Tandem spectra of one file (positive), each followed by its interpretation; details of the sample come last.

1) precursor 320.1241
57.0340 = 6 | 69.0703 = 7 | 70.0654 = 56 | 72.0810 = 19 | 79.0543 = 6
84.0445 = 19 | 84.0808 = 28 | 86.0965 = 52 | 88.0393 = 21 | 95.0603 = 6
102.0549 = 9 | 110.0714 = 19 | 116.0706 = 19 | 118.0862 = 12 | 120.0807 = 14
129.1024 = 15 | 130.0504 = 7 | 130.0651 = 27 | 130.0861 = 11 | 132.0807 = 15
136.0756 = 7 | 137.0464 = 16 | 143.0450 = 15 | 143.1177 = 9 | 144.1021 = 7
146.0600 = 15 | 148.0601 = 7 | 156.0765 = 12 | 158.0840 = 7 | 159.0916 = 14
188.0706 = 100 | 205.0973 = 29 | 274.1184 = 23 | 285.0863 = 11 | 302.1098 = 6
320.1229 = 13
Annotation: Peaks explained: 205.0973 C11H13N2O2+, 188.0706 C11H10NO2+, 86.0965 C5H12N+, 70.0654 C4H8N+. [M+H]+ of C15H17N3O5; a weak lead is aspartyltryptophan, NC(CC(=O)O)C(=O)NC(Cc1c[nH]c2ccccc12)C(=O)O or something close to it. Class: Carboxylic acids and derivatives. (p = 0.70). RT = 1.6 min.
Candidates for C15H17N3O5 [M+H]+, with the chance of each: aspartyltryptophan, NC(CC(=O)O)C(=O)NC(Cc1c[nH]c2ccccc12)C(=O)O: 70%; NC(CC(=O)NC(Cc1c[nH]c2ccccc12)C(=O)O)C(=O)O: 3%; something else: 27%

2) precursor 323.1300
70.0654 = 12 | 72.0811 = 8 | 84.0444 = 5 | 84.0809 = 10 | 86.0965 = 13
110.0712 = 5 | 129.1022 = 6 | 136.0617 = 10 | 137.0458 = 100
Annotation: Low-mass fragments fit 136.0617 C5H6N5+, 86.0965 C5H12N+, 84.0809 C5H10N+, 72.0811 C4H10N+, 70.0654 C4H8N+. RT = 1.6 min

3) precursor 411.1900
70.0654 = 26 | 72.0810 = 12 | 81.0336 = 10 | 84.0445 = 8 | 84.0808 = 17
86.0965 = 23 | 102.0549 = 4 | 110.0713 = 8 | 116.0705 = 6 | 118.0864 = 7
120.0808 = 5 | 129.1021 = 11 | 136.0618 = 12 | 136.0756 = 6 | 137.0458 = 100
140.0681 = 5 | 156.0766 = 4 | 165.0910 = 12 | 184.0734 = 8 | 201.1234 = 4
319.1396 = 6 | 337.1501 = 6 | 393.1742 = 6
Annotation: Formula candidates: C19H28KN6O2+, score 0.15. Low-mass fragments fit 137.0458 C5H5N4O+, 136.0618 C5H6N5+, 86.0965 C5H12N+, 84.0808 C5H10N+, 84.0445 C4H6NO+, 81.0336 C5H5O+, 72.0810 C4H10N+, 70.0654 C4H8N+. Commonly read as 84.0808 (lysine or pipecolate immonium), 70.0654 (proline immonium), though other structures fit. RT = 1.6 min

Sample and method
Source given for the study: environmental samples
Instrument: Q Exactive
Preparation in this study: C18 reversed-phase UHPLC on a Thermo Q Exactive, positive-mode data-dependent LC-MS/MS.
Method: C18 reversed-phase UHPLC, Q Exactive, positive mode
Study: EMP 500 Metabolomics
Keywords: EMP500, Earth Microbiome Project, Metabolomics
